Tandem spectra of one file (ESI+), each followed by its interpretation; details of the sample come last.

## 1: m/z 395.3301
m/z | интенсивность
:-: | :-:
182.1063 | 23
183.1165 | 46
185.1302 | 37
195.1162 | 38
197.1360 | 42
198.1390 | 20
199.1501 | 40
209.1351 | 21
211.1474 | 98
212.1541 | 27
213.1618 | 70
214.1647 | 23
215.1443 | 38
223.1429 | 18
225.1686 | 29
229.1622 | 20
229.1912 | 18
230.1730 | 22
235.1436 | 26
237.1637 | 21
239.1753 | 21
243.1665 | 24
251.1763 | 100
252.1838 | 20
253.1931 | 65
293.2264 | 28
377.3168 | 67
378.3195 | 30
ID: Tentative composition C28H43O+. A better scan would help confirm this. Some main peaks are unassigned, so the spectrum may be mixed. Eluted at 8.9 min.

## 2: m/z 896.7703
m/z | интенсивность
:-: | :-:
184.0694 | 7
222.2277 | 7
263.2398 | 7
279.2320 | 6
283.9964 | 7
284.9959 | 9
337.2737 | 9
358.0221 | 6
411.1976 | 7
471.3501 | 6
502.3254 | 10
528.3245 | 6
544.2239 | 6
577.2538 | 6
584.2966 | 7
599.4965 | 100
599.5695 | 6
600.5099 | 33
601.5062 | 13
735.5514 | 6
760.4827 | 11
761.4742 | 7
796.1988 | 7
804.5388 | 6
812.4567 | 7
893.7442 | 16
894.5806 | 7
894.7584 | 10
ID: The ion is C57H102NO6+. Eluted at 9.0 min.

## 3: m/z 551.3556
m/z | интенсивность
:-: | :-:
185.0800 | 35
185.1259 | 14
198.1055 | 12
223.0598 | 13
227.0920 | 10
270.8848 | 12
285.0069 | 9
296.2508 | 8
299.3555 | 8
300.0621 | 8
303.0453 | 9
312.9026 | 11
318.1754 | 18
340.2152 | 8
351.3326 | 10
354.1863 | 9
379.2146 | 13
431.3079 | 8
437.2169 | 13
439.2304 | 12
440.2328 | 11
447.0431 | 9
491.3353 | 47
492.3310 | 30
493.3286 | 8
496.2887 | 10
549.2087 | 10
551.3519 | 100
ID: Tentative composition C29H52NaO8+. A better scan would help confirm this. Eluted at 9.0 min.

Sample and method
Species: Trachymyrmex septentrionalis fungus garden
Acquired on: maXis
Material: fungus garden
Extract: dichloromethane/methanol
Method: C18 reversed phase, ESI, maXis Q-TOF
Project: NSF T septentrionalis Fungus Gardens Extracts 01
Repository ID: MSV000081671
